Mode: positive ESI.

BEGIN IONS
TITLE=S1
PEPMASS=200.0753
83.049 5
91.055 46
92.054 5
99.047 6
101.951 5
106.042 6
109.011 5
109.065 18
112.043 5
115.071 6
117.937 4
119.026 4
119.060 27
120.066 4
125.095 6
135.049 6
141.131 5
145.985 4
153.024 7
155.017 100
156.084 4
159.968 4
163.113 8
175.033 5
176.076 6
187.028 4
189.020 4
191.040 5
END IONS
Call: The ion is C9H14NO2S+. Likely class: Benzene and substituted derivatives. This scan alone may not settle the call. Confidence 0.98. It comes off at 3.5 min.
Peaks: 155.017 C7H7O2S+ (C2H7N lost); 109.065 C7H9O+ (C2H5NOS lost); 109.011 C6H5S+ (C3H9NO2 lost); 92.054 C3H10NS+ (C6H4O2 lost); 91.055 C7H7+ (C2H7NO2S lost); 83.049 C5H7O+ (C4H7NOS lost)

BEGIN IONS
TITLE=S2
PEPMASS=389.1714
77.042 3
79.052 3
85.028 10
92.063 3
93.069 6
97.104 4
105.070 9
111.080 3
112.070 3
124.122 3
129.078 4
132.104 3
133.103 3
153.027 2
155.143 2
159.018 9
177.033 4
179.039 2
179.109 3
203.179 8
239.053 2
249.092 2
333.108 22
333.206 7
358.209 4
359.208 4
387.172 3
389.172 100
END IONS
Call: Ion formula probably C16H31NaO7P+. This ion alone may not settle the call. Confidence 0.73. It comes off at 4.5 min.
Peaks: 389.172 C16H31NaO7P+ (precursor); 333.108 C12H23NaO7P+ (C4H8 lost); 179.109 C11H15O2+; 159.018 C4H9NaO3P+; 155.143 C10H19O+; 133.103 C10H13+; 111.080 C7H11O+; 105.070 C8H9+; 92.063 C7H8+•; 85.028 C4H5O2+

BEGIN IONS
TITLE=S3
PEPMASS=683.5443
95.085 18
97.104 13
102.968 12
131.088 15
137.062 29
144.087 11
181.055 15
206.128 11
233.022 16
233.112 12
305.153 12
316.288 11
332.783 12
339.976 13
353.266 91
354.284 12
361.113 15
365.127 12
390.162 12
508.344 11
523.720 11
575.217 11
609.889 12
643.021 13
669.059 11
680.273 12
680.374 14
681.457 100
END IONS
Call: Ion formula probably C38H76NaO8+. This scan alone may not settle the call. Some main peaks are unassigned, so the spectrum may be mixed. It comes off at 6.8 min.

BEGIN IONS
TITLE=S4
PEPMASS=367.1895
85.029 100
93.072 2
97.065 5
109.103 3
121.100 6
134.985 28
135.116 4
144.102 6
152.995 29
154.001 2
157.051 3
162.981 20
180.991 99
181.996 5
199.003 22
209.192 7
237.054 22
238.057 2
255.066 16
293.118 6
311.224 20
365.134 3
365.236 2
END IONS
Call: C16H32O7P+; most likely C16H31O7P as [M+H]+. No structure assigned. Confidence 0.74. It comes off at 4.5 min.
Peaks: 293.118 C12H22O6P+ (C4H10O lost); 255.066 C8H16O7P+ (C8H16 lost); 237.054 C8H14O6P+ (C8H18O lost); 209.192 C14H25O+ (C2H7O6P lost); 180.991 C4H6O6P+ (C12H26O lost); 152.995 C3H6O5P+; 134.985 C3H4O4P+; 97.065 C6H9O+; 85.029 C4H5O2+

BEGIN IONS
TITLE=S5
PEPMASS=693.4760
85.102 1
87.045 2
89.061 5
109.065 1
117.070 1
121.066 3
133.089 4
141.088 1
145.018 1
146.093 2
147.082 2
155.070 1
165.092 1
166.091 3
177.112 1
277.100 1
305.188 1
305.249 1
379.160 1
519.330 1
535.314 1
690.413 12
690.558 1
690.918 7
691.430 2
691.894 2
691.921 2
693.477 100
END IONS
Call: Ion formula probably C34H70NaO12+. This ion alone may not settle the call. It comes off at 5.8 min.

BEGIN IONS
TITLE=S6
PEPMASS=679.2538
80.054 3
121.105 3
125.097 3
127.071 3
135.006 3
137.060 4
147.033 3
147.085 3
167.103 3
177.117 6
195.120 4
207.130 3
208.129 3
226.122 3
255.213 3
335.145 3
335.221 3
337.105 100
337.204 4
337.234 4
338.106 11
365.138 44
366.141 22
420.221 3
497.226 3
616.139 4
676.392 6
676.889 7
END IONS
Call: Ion formula probably C36H35N6O8+. Confidence 0.57. It comes off at 5.4 min.
Peaks: 366.141 C15H20N5O6+; 137.060 C8H9O2+

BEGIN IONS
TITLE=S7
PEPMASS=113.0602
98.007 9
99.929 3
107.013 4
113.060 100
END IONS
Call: C6H9O2+; most likely C6H8O2 as [M+H]+. No structure assigned. It comes off at 4.0 min.

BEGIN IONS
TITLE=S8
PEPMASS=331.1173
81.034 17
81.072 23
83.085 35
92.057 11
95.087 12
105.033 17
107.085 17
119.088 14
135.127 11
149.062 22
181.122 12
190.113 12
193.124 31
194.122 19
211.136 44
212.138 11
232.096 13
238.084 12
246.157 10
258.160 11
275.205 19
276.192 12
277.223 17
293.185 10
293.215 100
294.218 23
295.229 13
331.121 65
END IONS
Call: Small ions: 83.085 C6H11+. No confident formula. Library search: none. It comes off at 3.8 min.

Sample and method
Organism or sample type: Homo sapiens
Mass spectrometer: maXis
Extract: 90% ethanol
Treatment: antibiotic use: <1 week
Clinical group: rotavirus vaccine responder
Cesarean delivery: No
Material: stool
Title: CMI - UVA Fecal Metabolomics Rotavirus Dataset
